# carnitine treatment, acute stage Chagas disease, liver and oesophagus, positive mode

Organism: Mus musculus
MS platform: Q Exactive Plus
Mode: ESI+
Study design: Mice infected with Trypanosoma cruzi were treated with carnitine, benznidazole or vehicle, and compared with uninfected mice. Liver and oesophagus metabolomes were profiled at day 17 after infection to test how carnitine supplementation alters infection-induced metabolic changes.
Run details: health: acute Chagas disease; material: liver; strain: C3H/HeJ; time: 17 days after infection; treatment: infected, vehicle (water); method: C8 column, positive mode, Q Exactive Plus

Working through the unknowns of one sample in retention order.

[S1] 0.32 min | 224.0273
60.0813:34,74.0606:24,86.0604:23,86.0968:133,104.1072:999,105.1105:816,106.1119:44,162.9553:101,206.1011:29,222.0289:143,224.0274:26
Unassigned.

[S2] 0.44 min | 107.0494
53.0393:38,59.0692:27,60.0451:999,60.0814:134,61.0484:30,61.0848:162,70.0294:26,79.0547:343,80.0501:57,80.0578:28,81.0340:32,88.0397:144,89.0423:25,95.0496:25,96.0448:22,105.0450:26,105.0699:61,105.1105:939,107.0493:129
Ion formula probably C7H7O+. Possibly formed in the source. Some main peaks are unassigned, so the spectrum may be mixed.

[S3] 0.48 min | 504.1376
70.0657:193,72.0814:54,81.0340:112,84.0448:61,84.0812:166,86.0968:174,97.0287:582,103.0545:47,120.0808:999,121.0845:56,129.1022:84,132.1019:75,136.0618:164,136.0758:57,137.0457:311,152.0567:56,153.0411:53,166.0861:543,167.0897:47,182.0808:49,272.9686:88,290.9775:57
Fragments with one fitting formula: 120.0808 C8H10N+, 97.0287 C5H5O2+, 86.0968 C5H12N+, 84.0812 C5H10N+, 84.0448 C4H6NO+, 81.0340 C5H5O+, 72.0814 C4H10N+, 70.0657 C4H8N+. Possible markers: 120.0808 (phenylalanine immonium), 84.0812 (lysine or pipecolate immonium), 70.0657 (proline immonium). Ranked ion formulas (unconfirmed): C24H23N3NaO8+, score 0.12.

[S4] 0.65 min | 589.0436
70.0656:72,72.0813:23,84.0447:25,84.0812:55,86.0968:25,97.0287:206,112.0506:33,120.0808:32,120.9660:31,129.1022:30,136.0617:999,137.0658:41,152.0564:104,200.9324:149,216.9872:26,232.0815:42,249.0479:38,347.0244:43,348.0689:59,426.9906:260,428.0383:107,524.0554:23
Ion formula probably C15H24N2NaO17P2+.
Ranked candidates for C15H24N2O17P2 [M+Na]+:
  Uridine diphosphate glucose, O=c1nc(O)ccn1C1OC(COP(=O)(O)OP(=O)(O)OC2OC(CO)C(O)C(O)C2O)C(O)C1O (27%)
  O=c1ccn(C2OC(COP(=O)(O)OP(=O)(O)OC3OC(C(O)CO)C(O)C3O)C(O)C2O)c(=O)[nH]1 (3%)
  other (70%)
Peak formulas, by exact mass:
  m/z 70.0656 C4H8N+
  m/z 84.0812 C5H10N+
  m/z 97.0287 C5H5O2+
  m/z 136.0617 C4H10NO4+
  m/z 152.0564 C4H10NO5+
  m/z 232.0815 C9H14NO6+

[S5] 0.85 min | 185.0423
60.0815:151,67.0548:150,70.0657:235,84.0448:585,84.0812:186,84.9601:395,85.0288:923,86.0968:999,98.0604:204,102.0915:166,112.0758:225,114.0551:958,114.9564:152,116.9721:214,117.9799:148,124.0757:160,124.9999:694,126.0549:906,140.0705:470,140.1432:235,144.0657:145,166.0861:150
Fragments with one fitting formula: 85.0288 C4H5O2+. Possible markers: 85.0288 (the acylcarnitine marker).

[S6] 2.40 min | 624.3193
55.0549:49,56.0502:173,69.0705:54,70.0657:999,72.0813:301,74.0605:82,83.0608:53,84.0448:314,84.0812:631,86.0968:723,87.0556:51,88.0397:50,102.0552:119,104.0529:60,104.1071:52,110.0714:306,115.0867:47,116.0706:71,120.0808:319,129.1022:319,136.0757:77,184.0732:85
Fragments with one fitting formula: 120.0808 C8H10N+, 116.0706 C5H10NO2+, 110.0714 C5H8N3+, 104.1071 C5H14NO+, 102.0552 C4H8NO2+, 87.0556 C3H7N2O+, 86.0968 C5H12N+, 84.0812 C5H10N+, 84.0448 C4H6NO+, 83.0608 C4H7N2+, 74.0605 C3H8NO+, 72.0813 C4H10N+, 70.0657 C4H8N+, 69.0705 C5H9+, 56.0502 C3H6N+. Possible markers: 120.0808 (phenylalanine immonium), 110.0714 (histidine immonium), 84.0812 (lysine or pipecolate immonium).

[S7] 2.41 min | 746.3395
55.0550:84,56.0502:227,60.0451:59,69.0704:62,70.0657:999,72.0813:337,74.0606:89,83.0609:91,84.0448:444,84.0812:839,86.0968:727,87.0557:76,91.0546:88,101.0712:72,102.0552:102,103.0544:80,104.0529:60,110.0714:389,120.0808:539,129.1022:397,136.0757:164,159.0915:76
Fragments with one fitting formula: 159.0915 C10H11N2+, 120.0808 C8H10N+, 110.0714 C5H8N3+, 103.0544 C8H7+, 102.0552 C4H8NO2+, 101.0712 C4H9N2O+, 91.0546 C7H7+, 87.0557 C3H7N2O+, 86.0968 C5H12N+, 84.0812 C5H10N+, 84.0448 C4H6NO+, 83.0609 C4H7N2+, 74.0606 C3H8NO+, 72.0813 C4H10N+, 70.0657 C4H8N+, 69.0704 C5H9+, 60.0451 C2H6NO+, 56.0502 C3H6N+, 55.0550 C4H7+. Possible markers: 120.0808 (phenylalanine immonium), 110.0714 (histidine immonium), 86.0968 (leucine or isoleucine immonium).

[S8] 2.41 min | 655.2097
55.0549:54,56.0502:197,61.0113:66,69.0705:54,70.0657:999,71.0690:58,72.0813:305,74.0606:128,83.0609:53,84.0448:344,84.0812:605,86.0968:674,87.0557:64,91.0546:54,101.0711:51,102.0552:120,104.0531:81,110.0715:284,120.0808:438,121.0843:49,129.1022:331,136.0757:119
Fragments with one fitting formula: 120.0808 C8H10N+, 110.0715 C5H8N3+, 102.0552 C4H8NO2+, 101.0711 C4H9N2O+, 91.0546 C7H7+, 87.0557 C3H7N2O+, 86.0968 C5H12N+, 84.0812 C5H10N+, 84.0448 C4H6NO+, 83.0609 C4H7N2+, 74.0606 C3H8NO+, 72.0813 C4H10N+, 70.0657 C4H8N+, 69.0705 C5H9+, 56.0502 C3H6N+, 55.0549 C4H7+. Possible markers: 120.0808 (phenylalanine immonium), 110.0715 (histidine immonium), 86.0968 (leucine or isoleucine immonium).

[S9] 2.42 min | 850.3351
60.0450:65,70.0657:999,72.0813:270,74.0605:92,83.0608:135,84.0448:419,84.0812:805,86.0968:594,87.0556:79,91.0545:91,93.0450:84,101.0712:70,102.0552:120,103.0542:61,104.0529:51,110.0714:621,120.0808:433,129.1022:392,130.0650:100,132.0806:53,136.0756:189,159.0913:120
Fragments with one fitting formula: 159.0913 C10H11N2+, 132.0806 C9H10N+, 130.0650 C9H8N+, 120.0808 C8H10N+, 110.0714 C5H8N3+, 103.0542 C8H7+, 102.0552 C4H8NO2+, 101.0712 C4H9N2O+, 93.0450 C5H5N2+, 91.0545 C7H7+, 87.0556 C3H7N2O+, 86.0968 C5H12N+, 84.0812 C5H10N+, 84.0448 C4H6NO+, 83.0608 C4H7N2+, 74.0605 C3H8NO+, 72.0813 C4H10N+, 70.0657 C4H8N+, 60.0450 C2H6NO+. Possible markers: 120.0808 (phenylalanine immonium), 110.0714 (histidine immonium), 86.0968 (leucine or isoleucine immonium).

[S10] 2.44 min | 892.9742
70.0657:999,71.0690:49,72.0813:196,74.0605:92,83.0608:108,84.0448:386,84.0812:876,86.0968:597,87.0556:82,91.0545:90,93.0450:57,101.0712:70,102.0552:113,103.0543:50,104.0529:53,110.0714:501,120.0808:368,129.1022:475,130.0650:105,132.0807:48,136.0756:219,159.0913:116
Fragments with one fitting formula: 159.0913 C10H11N2+, 130.0650 C9H8N+, 120.0808 C8H10N+, 110.0714 C5H8N3+, 102.0552 C4H8NO2+, 101.0712 C4H9N2O+, 93.0450 C5H5N2+, 91.0545 C7H7+, 87.0556 C3H7N2O+, 86.0968 C5H12N+, 84.0812 C5H10N+, 84.0448 C4H6NO+, 83.0608 C4H7N2+, 74.0605 C3H8NO+, 72.0813 C4H10N+, 70.0657 C4H8N+. Possible markers: 120.0808 (phenylalanine immonium), 110.0714 (histidine immonium), 86.0968 (leucine or isoleucine immonium).

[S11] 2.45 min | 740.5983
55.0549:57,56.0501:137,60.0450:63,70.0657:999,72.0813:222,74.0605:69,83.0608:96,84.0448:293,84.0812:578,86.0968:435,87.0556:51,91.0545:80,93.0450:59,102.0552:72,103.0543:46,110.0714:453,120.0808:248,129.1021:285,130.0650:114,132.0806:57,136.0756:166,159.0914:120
Fragments with one fitting formula: 159.0914 C10H11N2+, 132.0806 C9H10N+, 130.0650 C9H8N+, 120.0808 C8H10N+, 110.0714 C5H8N3+, 102.0552 C4H8NO2+, 93.0450 C5H5N2+, 91.0545 C7H7+, 87.0556 C3H7N2O+, 86.0968 C5H12N+, 84.0812 C5H10N+, 84.0448 C4H6NO+, 83.0608 C4H7N2+, 74.0605 C3H8NO+, 72.0813 C4H10N+, 70.0657 C4H8N+, 60.0450 C2H6NO+, 56.0501 C3H6N+, 55.0549 C4H7+. Possible markers: 120.0808 (phenylalanine immonium), 110.0714 (histidine immonium), 86.0968 (leucine or isoleucine immonium).

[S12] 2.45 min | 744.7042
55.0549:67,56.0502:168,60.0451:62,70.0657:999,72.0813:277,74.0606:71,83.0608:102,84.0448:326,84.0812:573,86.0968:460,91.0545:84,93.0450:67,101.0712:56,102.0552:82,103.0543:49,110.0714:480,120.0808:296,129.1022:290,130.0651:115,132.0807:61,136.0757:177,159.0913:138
Fragments with one fitting formula: 159.0913 C10H11N2+, 132.0807 C9H10N+, 130.0651 C9H8N+, 120.0808 C8H10N+, 110.0714 C5H8N3+, 102.0552 C4H8NO2+, 101.0712 C4H9N2O+, 93.0450 C5H5N2+, 91.0545 C7H7+, 86.0968 C5H12N+, 84.0812 C5H10N+, 84.0448 C4H6NO+, 83.0608 C4H7N2+, 74.0606 C3H8NO+, 72.0813 C4H10N+, 70.0657 C4H8N+, 60.0451 C2H6NO+, 56.0502 C3H6N+, 55.0549 C4H7+. Possible markers: 120.0808 (phenylalanine immonium), 110.0714 (histidine immonium), 86.0968 (leucine or isoleucine immonium).

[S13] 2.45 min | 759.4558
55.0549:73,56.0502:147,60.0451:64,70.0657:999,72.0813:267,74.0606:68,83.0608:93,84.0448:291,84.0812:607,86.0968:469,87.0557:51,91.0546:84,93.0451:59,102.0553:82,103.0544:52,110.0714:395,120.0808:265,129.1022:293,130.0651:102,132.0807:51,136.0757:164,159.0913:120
Fragments with one fitting formula: 159.0913 C10H11N2+, 132.0807 C9H10N+, 130.0651 C9H8N+, 120.0808 C8H10N+, 110.0714 C5H8N3+, 103.0544 C8H7+, 102.0553 C4H8NO2+, 93.0451 C5H5N2+, 91.0546 C7H7+, 87.0557 C3H7N2O+, 86.0968 C5H12N+, 84.0812 C5H10N+, 84.0448 C4H6NO+, 83.0608 C4H7N2+, 74.0606 C3H8NO+, 72.0813 C4H10N+, 70.0657 C4H8N+, 60.0451 C2H6NO+, 56.0502 C3H6N+, 55.0549 C4H7+. Possible markers: 120.0808 (phenylalanine immonium), 110.0714 (histidine immonium), 86.0968 (leucine or isoleucine immonium).

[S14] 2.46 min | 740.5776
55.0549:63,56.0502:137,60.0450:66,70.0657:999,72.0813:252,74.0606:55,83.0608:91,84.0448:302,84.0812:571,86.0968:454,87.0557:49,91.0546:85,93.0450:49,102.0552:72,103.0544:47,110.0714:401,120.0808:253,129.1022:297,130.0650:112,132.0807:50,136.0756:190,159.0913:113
Fragments with one fitting formula: 159.0913 C10H11N2+, 130.0650 C9H8N+, 120.0808 C8H10N+, 110.0714 C5H8N3+, 102.0552 C4H8NO2+, 91.0546 C7H7+, 86.0968 C5H12N+, 84.0812 C5H10N+, 84.0448 C4H6NO+, 83.0608 C4H7N2+, 74.0606 C3H8NO+, 72.0813 C4H10N+, 70.0657 C4H8N+, 60.0450 C2H6NO+, 56.0502 C3H6N+, 55.0549 C4H7+. Possible markers: 120.0808 (phenylalanine immonium), 110.0714 (histidine immonium), 86.0968 (leucine or isoleucine immonium).

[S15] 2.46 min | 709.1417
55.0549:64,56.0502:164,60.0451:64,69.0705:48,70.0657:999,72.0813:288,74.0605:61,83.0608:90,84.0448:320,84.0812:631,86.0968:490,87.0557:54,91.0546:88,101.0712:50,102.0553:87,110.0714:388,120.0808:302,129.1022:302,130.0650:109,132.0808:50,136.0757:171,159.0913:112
Fragments with one fitting formula: 159.0913 C10H11N2+, 130.0650 C9H8N+, 120.0808 C8H10N+, 110.0714 C5H8N3+, 102.0553 C4H8NO2+, 91.0546 C7H7+, 87.0557 C3H7N2O+, 86.0968 C5H12N+, 84.0812 C5H10N+, 84.0448 C4H6NO+, 83.0608 C4H7N2+, 74.0605 C3H8NO+, 72.0813 C4H10N+, 70.0657 C4H8N+, 60.0451 C2H6NO+, 56.0502 C3H6N+, 55.0549 C4H7+. Possible markers: 120.0808 (phenylalanine immonium), 110.0714 (histidine immonium), 86.0968 (leucine or isoleucine immonium).

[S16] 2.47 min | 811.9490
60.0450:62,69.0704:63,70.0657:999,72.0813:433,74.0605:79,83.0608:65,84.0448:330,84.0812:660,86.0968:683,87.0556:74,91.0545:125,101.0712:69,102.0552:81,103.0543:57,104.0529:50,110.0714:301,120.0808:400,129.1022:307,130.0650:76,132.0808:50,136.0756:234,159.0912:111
Fragments with one fitting formula: 159.0912 C10H11N2+, 130.0650 C9H8N+, 120.0808 C8H10N+, 110.0714 C5H8N3+, 103.0543 C8H7+, 102.0552 C4H8NO2+, 101.0712 C4H9N2O+, 91.0545 C7H7+, 87.0556 C3H7N2O+, 86.0968 C5H12N+, 84.0812 C5H10N+, 84.0448 C4H6NO+, 83.0608 C4H7N2+, 74.0605 C3H8NO+, 72.0813 C4H10N+, 70.0657 C4H8N+, 69.0704 C5H9+, 60.0450 C2H6NO+. Possible markers: 120.0808 (phenylalanine immonium), 110.0714 (histidine immonium), 86.0968 (leucine or isoleucine immonium).

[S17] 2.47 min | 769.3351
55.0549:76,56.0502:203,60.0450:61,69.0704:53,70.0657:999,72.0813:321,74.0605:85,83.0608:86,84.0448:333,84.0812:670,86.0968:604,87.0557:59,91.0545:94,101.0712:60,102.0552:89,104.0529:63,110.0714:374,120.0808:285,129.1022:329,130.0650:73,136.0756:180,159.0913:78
Fragments with one fitting formula: 159.0913 C10H11N2+, 130.0650 C9H8N+, 120.0808 C8H10N+, 110.0714 C5H8N3+, 102.0552 C4H8NO2+, 101.0712 C4H9N2O+, 91.0545 C7H7+, 87.0557 C3H7N2O+, 86.0968 C5H12N+, 84.0812 C5H10N+, 84.0448 C4H6NO+, 83.0608 C4H7N2+, 74.0605 C3H8NO+, 72.0813 C4H10N+, 70.0657 C4H8N+, 69.0704 C5H9+, 60.0450 C2H6NO+, 56.0502 C3H6N+, 55.0549 C4H7+. Possible markers: 120.0808 (phenylalanine immonium), 110.0714 (histidine immonium), 86.0968 (leucine or isoleucine immonium).

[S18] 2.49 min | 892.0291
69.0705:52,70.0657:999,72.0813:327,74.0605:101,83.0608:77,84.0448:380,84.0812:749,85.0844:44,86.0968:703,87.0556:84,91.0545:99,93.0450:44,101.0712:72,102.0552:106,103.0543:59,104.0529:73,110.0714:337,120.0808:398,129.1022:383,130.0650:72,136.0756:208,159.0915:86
Fragments with one fitting formula: 159.0915 C10H11N2+, 130.0650 C9H8N+, 120.0808 C8H10N+, 110.0714 C5H8N3+, 103.0543 C8H7+, 102.0552 C4H8NO2+, 101.0712 C4H9N2O+, 91.0545 C7H7+, 87.0556 C3H7N2O+, 86.0968 C5H12N+, 84.0812 C5H10N+, 84.0448 C4H6NO+, 83.0608 C4H7N2+, 74.0605 C3H8NO+, 72.0813 C4H10N+, 70.0657 C4H8N+, 69.0705 C5H9+. Possible markers: 120.0808 (phenylalanine immonium), 110.0714 (histidine immonium), 86.0968 (leucine or isoleucine immonium).

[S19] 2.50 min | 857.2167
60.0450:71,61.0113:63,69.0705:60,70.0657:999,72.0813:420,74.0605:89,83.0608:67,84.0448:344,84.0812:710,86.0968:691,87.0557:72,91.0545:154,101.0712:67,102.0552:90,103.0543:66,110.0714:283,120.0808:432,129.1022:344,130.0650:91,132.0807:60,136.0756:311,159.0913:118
Fragments with one fitting formula: 159.0913 C10H11N2+, 132.0807 C9H10N+, 130.0650 C9H8N+, 120.0808 C8H10N+, 110.0714 C5H8N3+, 103.0543 C8H7+, 102.0552 C4H8NO2+, 101.0712 C4H9N2O+, 91.0545 C7H7+, 87.0557 C3H7N2O+, 86.0968 C5H12N+, 84.0812 C5H10N+, 84.0448 C4H6NO+, 83.0608 C4H7N2+, 74.0605 C3H8NO+, 72.0813 C4H10N+, 70.0657 C4H8N+, 69.0705 C5H9+, 60.0450 C2H6NO+. Possible markers: 120.0808 (phenylalanine immonium), 110.0714 (histidine immonium), 91.0545 (benzyl or tropylium).

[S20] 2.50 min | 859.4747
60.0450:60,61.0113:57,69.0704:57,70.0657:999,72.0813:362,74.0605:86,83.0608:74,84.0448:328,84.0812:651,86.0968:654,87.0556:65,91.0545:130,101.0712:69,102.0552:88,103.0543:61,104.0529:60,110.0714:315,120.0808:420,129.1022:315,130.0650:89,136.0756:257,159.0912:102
Fragments with one fitting formula: 159.0912 C10H11N2+, 130.0650 C9H8N+, 120.0808 C8H10N+, 110.0714 C5H8N3+, 103.0543 C8H7+, 102.0552 C4H8NO2+, 101.0712 C4H9N2O+, 91.0545 C7H7+, 87.0556 C3H7N2O+, 86.0968 C5H12N+, 84.0812 C5H10N+, 84.0448 C4H6NO+, 83.0608 C4H7N2+, 74.0605 C3H8NO+, 72.0813 C4H10N+, 70.0657 C4H8N+, 69.0704 C5H9+, 60.0450 C2H6NO+. Possible markers: 120.0808 (phenylalanine immonium), 110.0714 (histidine immonium), 86.0968 (leucine or isoleucine immonium).

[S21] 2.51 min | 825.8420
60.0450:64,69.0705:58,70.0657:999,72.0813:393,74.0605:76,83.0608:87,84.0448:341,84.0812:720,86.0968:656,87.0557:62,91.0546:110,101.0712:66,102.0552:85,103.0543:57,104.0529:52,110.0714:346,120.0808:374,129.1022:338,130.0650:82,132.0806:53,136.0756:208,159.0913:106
Fragments with one fitting formula: 159.0913 C10H11N2+, 132.0806 C9H10N+, 130.0650 C9H8N+, 120.0808 C8H10N+, 110.0714 C5H8N3+, 103.0543 C8H7+, 102.0552 C4H8NO2+, 101.0712 C4H9N2O+, 91.0546 C7H7+, 87.0557 C3H7N2O+, 86.0968 C5H12N+, 84.0812 C5H10N+, 84.0448 C4H6NO+, 83.0608 C4H7N2+, 74.0605 C3H8NO+, 72.0813 C4H10N+, 70.0657 C4H8N+, 69.0705 C5H9+, 60.0450 C2H6NO+. Possible markers: 120.0808 (phenylalanine immonium), 110.0714 (histidine immonium), 86.0968 (leucine or isoleucine immonium).

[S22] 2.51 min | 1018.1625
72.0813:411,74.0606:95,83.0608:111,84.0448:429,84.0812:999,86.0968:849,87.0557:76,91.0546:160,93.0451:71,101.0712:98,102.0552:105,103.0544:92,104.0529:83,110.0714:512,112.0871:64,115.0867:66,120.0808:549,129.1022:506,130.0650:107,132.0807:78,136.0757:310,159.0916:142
Fragments with one fitting formula: 159.0916 C10H11N2+, 132.0807 C9H10N+, 130.0650 C9H8N+, 120.0808 C8H10N+, 115.0867 C5H11N2O+, 112.0871 C5H10N3+, 110.0714 C5H8N3+, 103.0544 C8H7+, 102.0552 C4H8NO2+, 101.0712 C4H9N2O+, 93.0451 C5H5N2+, 91.0546 C7H7+, 87.0557 C3H7N2O+, 86.0968 C5H12N+, 84.0812 C5H10N+, 84.0448 C4H6NO+, 83.0608 C4H7N2+, 74.0606 C3H8NO+, 72.0813 C4H10N+. Possible markers: 120.0808 (phenylalanine immonium), 110.0714 (histidine immonium), 91.0546 (benzyl or tropylium).
